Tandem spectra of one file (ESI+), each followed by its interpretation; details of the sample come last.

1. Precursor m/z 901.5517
473.1969,3
499.2104,6
500.2056,3
501.2271,3
517.2224,9
518.2268,5
527.2107,4
528.2144,2
529.2230,10
530.2264,4
535.2341,3
545.2191,91 "C33H29N4O4+"
546.2224,31
547.2265,5
555.2031,5
556.2017,2
562.2224,6 "C35H32NO6+"
563.2290,11 "C33H31N4O5+"
564.2346,5
573.2129,40 "C34H29N4O5+"
574.2148,17
575.2212,3
577.2506,5
595.2556,6 "C34H35N4O6+"
596.2560,2
605.2402,100 "C35H33N4O6+"
606.2433,39
607.2523,7 "C35H35N4O6+"
622.2418,3
623.2502,22 "C35H35N4O7+"
624.2545,8
873.5493,2
Result: Likely formula C55H72N4O7 ([M+H]+, ion C55H73N4O7+). tR 32.7 min.
Candidates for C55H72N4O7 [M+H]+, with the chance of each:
0.30 C=Cc1c(C)c2cc3nc(c4c5[nH]c(cc6nc(cc1[nH]2)C(C=O)=C6CC)c(C)c5C(=O)C4(O)C(=O)OC)C(CCC(=O)OCC=C(C)CCCC(C)CCCC(C)CCCC(C)C)C3C
0.70 something else

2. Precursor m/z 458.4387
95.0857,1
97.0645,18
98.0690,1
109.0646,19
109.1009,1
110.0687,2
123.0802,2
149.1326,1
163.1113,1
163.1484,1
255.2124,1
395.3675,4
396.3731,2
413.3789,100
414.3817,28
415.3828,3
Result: Mass differences fit C2H7N to 413.3789. Formula candidates: C31H56NO+ (score 0.89, explains 73%). Top candidate: [M+H]+ of C31H55NO. Under C31H56NO+: fragment formulas: 413.3789 C29H49O+, 395.3675 C29H47+, 109.0646 C7H9O+, 97.0645 C6H9O+. tR 29.6 min.

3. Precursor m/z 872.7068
87.0443,7 "C4H7O2+"
89.0595,72
90.0629,5
97.1014,22 "C7H13+"
99.1172,7 "C7H15+"
101.0961,57 "C6H13O+"
102.0996,5
111.1160,17 "C8H15+"
113.1328,13 "C8H17+"
117.0909,63 "C6H13O2+"
125.1321,8 "C9H17+"
127.1482,16 "C9H19+"
131.0703,5 "C6H11O3+"
133.0855,100
134.0880,7
135.1001,7
141.1633,9 "C10H21+"
145.1218,82 "C8H17O2+"
146.1261,8
155.1785,7 "C11H23+"
161.1163,5 "C8H17O3+"
169.1949,7 "C12H25+"
177.1122,55
178.1152,6
183.2099,5 "C13H27+"
189.1488,17 "C10H21O3+"
Result: Tentatively CCCCCCCCCCCCCCCCCCOCCOCCOCCOCCOCCOCCOCCOCCOCCOCCOCCOCCOCCCC or a related isomer (C46H94O13, [M+NH4]+). tR 27.8 min.
Candidates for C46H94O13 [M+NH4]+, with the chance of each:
0.51 CCCCCCCCCCCCCCCCCCOCCOCCOCCOCCOCCOCCOCCOCCOCCOCCOCCOCCOCCCC
0.49 something else

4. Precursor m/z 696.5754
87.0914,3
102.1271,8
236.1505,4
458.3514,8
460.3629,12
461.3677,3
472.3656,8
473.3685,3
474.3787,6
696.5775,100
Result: By mass alone: 102.1271 C6H16N+, 87.0914 C4H11N2+. tR 27.9 min.

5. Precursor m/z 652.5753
89.0595,41
97.1009,15 "C7H13+"
99.1167,5 "C7H15+"
101.0963,41 "C6H13O+"
102.1005,3
102.1273,10
111.1169,11 "C8H15+"
113.1326,10 "C8H17+"
117.0907,29 "C6H13O2+"
125.1322,5 "C9H17+"
127.1477,13 "C9H19+"
133.0855,83
134.0891,6
135.1013,5 "C6H15O3+"
139.1475,3
141.1633,11 "C10H21+"
145.1221,100 "C8H17O2+"
146.1250,7
155.1793,8 "C11H23+"
161.1168,6 "C8H17O3+"
169.1946,9 "C12H25+"
177.1117,48
178.1152,3
183.2104,7 "C13H27+"
189.1484,38 "C10H21O3+"
197.2261,5 "C14H29+"
221.1375,8
239.1494,4
253.2897,8 "C18H37+"
283.1764,4
297.3154,5 "C20H41O+"
327.2015,7 "C14H31O8+"
341.3401,11 "C22H45O2+"
383.2631,11 "C18H39O8+"
566.2921,4
652.5719,16 "C36H78NO8+ (precursor)"
Result: Tentatively CCCCCCCCCCCCCCCCCCOCCOCCOCCOCCOCCOCCOCCOCCCC or a related isomer (C36H74O8, [M+NH4]+). tR 28.3 min.
Candidates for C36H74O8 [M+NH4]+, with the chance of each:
0.51 CCCCCCCCCCCCCCCCCCOCCOCCOCCOCCOCCOCCOCCOCCCC
0.49 something else

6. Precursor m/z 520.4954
85.1017,3
89.0598,59
97.1014,14 "C7H13+"
99.1171,6 "C7H15+"
101.0962,41 "C6H13O+"
103.0753,3
107.0704,10 "C4H11O3+"
111.1163,13 "C8H15+"
113.1321,13 "C8H17+"
117.0906,13 "C6H13O2+"
125.1329,6 "C9H17+"
127.1480,14 "C9H19+"
133.0856,100
134.0883,7
135.1012,4
141.1644,9 "C10H21+"
145.1221,95 "C8H17O2+"
146.1257,8
151.0963,15 "C6H15O4+"
155.1783,9 "C11H23+"
163.1332,3
169.1945,7 "C12H25+"
177.1119,40
178.1153,3
183.2117,5
189.1483,14 "C10H21O3+"
195.1222,68 "C8H19O5+"
196.1252,7
197.2264,3
207.1594,5 "C10H23O4+"
251.1851,59 "C12H27O5+"
252.1878,7
253.2886,6 "C18H37+"
341.3435,4
447.4047,10 "C26H55O5+"
503.4659,4
Result: Tentatively 1-[2-[2-[2-(2-butoxyethoxy)ethoxy]ethoxy]ethoxy]octadecane, CCCCCCCCCCCCCCCCCCOCCOCCOCCOCCOCCCC or a related isomer (C30H62O5, [M+NH4]+). tR 28.6 min.
Candidates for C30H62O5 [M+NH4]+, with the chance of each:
0.51 1-[2-[2-[2-(2-butoxyethoxy)ethoxy]ethoxy]ethoxy]octadecane, CCCCCCCCCCCCCCCCCCOCCOCCOCCOCCOCCCC
0.49 something else

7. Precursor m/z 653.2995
237.0791,1
332.2949,1
349.3220,2
465.2293,3
466.2324,1
479.2441,1
480.2526,11 "C32H34NO3+"
481.2570,3
503.2446,2
535.2709,24
536.2748,8
537.2758,1
561.2488,3
562.2536,1
566.2885,3
567.2942,1
579.2608,85 "C34H35N4O5+"
580.2635,26
581.2671,3
593.2748,4 "C35H37N4O5+"
594.2839,37
595.2878,13
596.2911,2
621.2715,25 "C36H37N4O6+"
622.2745,9
623.2778,2
653.2973,100 "C37H41N4O7+ (precursor)"
Result: Likely formula C37H40N4O7 ([M+H]+, ion C37H41N4O7+). tR 27.6 min.
Candidates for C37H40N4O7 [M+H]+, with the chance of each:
0.13 C=Cc1c2[nH]c(c1C)C=C1N=C(C(=C(O)C(=O)OC)C3=NC(=CC4=NC(=C2)C(C)=C4CC)C(C)=C3C(=O)OC)C(CCC(=O)OC)C1C
0.87 something else

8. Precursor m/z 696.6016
89.0596,42
97.1011,13 "C7H13+"
99.1169,5 "C7H15+"
101.0960,41 "C6H13O+"
102.0993,3
111.1163,13 "C8H15+"
113.1320,10 "C8H17+"
117.0909,34 "C6H13O2+"
125.1322,6 "C9H17+"
127.1482,12 "C9H19+"
131.0706,3
133.0856,81
134.0888,5
135.1011,7 "C6H15O3+"
139.1470,3
141.1634,11 "C10H21+"
145.1221,100 "C8H17O2+"
146.1255,8
155.1792,10 "C11H23+"
161.1165,6 "C8H17O3+"
169.1946,8 "C12H25+"
177.1119,46
178.1155,4
183.2105,7 "C13H27+"
189.1483,37 "C10H21O3+"
190.1522,4
197.2258,4
221.1372,9
253.2888,8 "C18H37+"
297.3162,5 "C20H41O+"
341.3413,9 "C22H45O2+"
342.3459,2
371.2271,4
385.3675,4
427.2900,5 "C20H43O9+"
696.6000,21 "C38H82NO9+ (precursor)"
Result: Tentatively CCCCCCCCCCCCCCCCCCOCCOCCOCCOCCOCCOCCOCCOCCOCCCC or a related isomer (C38H78O9, [M+NH4]+). tR 28.1 min.
Candidates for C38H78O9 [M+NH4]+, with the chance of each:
0.51 CCCCCCCCCCCCCCCCCCOCCOCCOCCOCCOCCOCCOCCOCCOCCCC
0.49 something else

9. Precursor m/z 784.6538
89.0596,44
97.1012,14 "C7H13+"
99.1168,5 "C7H15+"
101.0961,42 "C6H13O+"
111.1168,12 "C8H15+"
113.1321,10 "C8H17+"
117.0908,45 "C6H13O2+"
118.0940,3
125.1324,8 "C9H17+"
127.1477,11 "C9H19+"
131.0699,4
133.0856,82
134.0880,4
135.1009,6 "C6H15O3+"
141.1637,9 "C10H21+"
145.1220,100 "C8H17O2+"
146.1256,7
155.1793,9 "C11H23+"
161.1163,9 "C8H17O3+"
169.1944,8 "C12H25+"
177.1119,46
178.1150,4
183.2106,6 "C13H27+"
184.0731,25 "C9H12O4+•"
185.0766,3
189.1483,37 "C10H21O3+"
190.1521,4
197.2261,5 "C14H29+"
221.1378,11
233.1742,3
253.2895,7 "C18H37+"
265.1645,4
297.3139,5 "C20H41O+"
341.3417,10 "C22H45O2+"
385.3664,4
784.6496,26 "C42H90NO11+ (precursor)"
Result: Tentatively CCCCCCCCCCCCCCCCCCOCCOCCOCCOCCOCCOCCOCCOCCOCCOCCOCCCC or a related isomer (C42H86O11, [M+NH4]+). tR 28.0 min.
Candidates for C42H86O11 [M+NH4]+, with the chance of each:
0.51 CCCCCCCCCCCCCCCCCCOCCOCCOCCOCCOCCOCCOCCOCCOCCOCCOCCCC
0.49 something else

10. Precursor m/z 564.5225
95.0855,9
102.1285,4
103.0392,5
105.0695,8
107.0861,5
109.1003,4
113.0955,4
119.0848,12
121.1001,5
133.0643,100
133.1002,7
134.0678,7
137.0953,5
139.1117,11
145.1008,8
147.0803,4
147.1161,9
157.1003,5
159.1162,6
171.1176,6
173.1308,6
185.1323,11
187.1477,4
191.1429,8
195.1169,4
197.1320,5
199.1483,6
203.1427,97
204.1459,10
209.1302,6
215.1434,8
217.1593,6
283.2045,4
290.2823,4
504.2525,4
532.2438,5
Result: By mass alone: 159.1162 C12H15+, 157.1003 C12H13+, 147.1161 C11H15+, 145.1008 C11H13+, 139.1117 C9H15O+, 133.1002 C10H13+, 119.0848 C9H11+, 105.0695 C8H9+, 103.0392 C4H7O3+, 95.0855 C7H11+. tR 27.8 min.

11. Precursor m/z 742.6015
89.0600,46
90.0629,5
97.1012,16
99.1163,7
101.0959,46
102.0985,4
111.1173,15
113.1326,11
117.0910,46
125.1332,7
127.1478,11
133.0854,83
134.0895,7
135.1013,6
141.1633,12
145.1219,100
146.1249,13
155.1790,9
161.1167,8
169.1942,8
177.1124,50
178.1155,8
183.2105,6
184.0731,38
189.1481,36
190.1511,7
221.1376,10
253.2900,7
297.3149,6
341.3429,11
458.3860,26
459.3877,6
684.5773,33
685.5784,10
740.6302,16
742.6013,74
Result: By mass alone: 169.1942 C12H25+, 155.1790 C11H23+, 141.1633 C10H21+, 135.1013 C6H15O3+, 127.1478 C9H19+, 125.1332 C9H17+, 117.0910 C6H13O2+, 113.1326 C8H17+, 111.1173 C8H15+, 99.1163 C7H15+, 97.1012 C7H13+, 89.0600 C4H9O2+. tR 28.1 min.

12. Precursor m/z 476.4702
89.0598,41
90.0641,2
97.1013,11 "C7H13+"
99.1166,3
101.0959,25 "C6H13O+"
107.0699,6 "C4H11O3+"
111.1170,10 "C8H15+"
113.1322,8 "C8H17+"
117.0907,4 "C6H13O2+"
125.1321,4
127.1475,7 "C9H19+"
133.0855,58
134.0894,4
135.1013,2
141.1644,6 "C10H21+"
145.1223,50 "C8H17O2+"
146.1257,4
151.0961,100 "C6H15O4+"
152.1000,7
155.1789,4 "C11H23+"
169.1951,4
183.2094,3
189.1478,4
197.2258,2
207.1586,42 "C10H23O4+"
208.1619,4
403.3764,3
459.4417,3
Result: Tentatively 2-[2-(2-docosoxyethoxy)ethoxy]ethanol, CCCCCCCCCCCCCCCCCCCCCCOCCOCCOCCO or a related isomer (C28H58O4, [M+NH4]+). tR 28.8 min.
Candidates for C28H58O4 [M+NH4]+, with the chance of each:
0.40 2-[2-(2-docosoxyethoxy)ethoxy]ethanol, CCCCCCCCCCCCCCCCCCCCCCOCCOCCOCCO
0.11 1-[2-[2-(2-butoxyethoxy)ethoxy]ethoxy]octadecane, CCCCCCCCCCCCCCCCCCOCCOCCOCCOCCCC
0.49 something else

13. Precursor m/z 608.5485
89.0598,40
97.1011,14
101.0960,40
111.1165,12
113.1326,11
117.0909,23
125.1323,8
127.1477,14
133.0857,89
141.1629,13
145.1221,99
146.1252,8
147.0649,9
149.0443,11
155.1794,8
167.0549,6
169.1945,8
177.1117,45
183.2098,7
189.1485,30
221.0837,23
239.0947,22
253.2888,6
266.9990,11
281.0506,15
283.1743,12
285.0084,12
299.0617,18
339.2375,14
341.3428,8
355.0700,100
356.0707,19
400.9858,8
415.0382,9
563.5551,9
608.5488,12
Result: By mass alone: 169.1945 C12H25+, 155.1794 C11H23+, 141.1629 C10H21+, 127.1477 C9H19+, 125.1323 C9H17+, 117.0909 C6H13O2+, 113.1326 C8H17+, 111.1165 C8H15+, 97.1011 C7H13+, 89.0598 C4H9O2+. tR 28.4 min.

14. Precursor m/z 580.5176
89.0596,50
90.0635,4
97.1012,14 "C7H13+"
99.1171,4 "C7H15+"
101.0961,44 "C6H13O+"
102.0991,4
111.1171,12 "C8H15+"
113.1320,10 "C8H17+"
117.0908,23 "C6H13O2+"
125.1322,7 "C9H17+"
127.1477,13 "C9H19+"
133.0857,93
134.0890,5
135.1009,5 "C6H15O3+"
141.1638,14 "C10H21+"
145.1221,100 "C8H17O2+"
146.1253,8
155.1788,11 "C11H23+"
161.1174,3
169.1944,7 "C12H25+"
177.1119,46
178.1148,4
183.2107,4
189.1488,32 "C10H21O3+"
190.1513,3
195.1224,5 "C8H19O5+"
221.1381,5
225.2577,11 "C16H33+"
239.1485,5 "C10H23O6+"
269.2838,5 "C18H37O+"
283.1751,13 "C12H27O7+"
313.3112,10 "C20H41O2+"
339.2378,16 "C16H35O7+"
357.3365,4
507.4270,4
580.5148,10 "C32H70NO7+ (precursor)"
Result: Likely CCCCCCCCCCCCCCCCOCCOCCOCCOCCOCCOCCOCCCC or a close isomer (C32H66O7, [M+NH4]+). tR 27.6 min.
Candidates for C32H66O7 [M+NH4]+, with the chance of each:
0.71 CCCCCCCCCCCCCCCCOCCOCCOCCOCCOCCOCCOCCCC
0.29 something else

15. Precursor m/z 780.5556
89.0599,17
97.1013,5 "C7H13+"
101.0961,14 "C6H13O+"
102.1279,5 "C6H16N+"
111.1169,5 "C8H15+"
113.1322,5 "C8H17+"
117.0907,16 "C6H13O2+"
125.1321,3
127.1478,5 "C9H19+"
133.0858,26
141.1631,4
145.1222,37 "C8H17O2+"
146.9810,5
155.1792,4
161.1160,3
177.1116,18
184.0731,100 "C5H15NO4P+"
185.0769,6
189.1490,16 "C10H21O3+"
221.1388,5
253.2871,3
341.3437,5
385.3699,3
722.5999,9
723.6003,4
Result: Likely the lipid PC 36:5 (C44H78NO8P, [M+H]+). tR 27.9 min.

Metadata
Source given for the study: freshwater phytoplankton environmental sample
MS platform: impact
Sample metadata: method: C18 reversed-phase, ESI positive, Bruker Impact HD QTOF; material: plankton net biomass from pond surface water; extract: 75% methanol in water; setting: eutrophic fishpond
Dataset: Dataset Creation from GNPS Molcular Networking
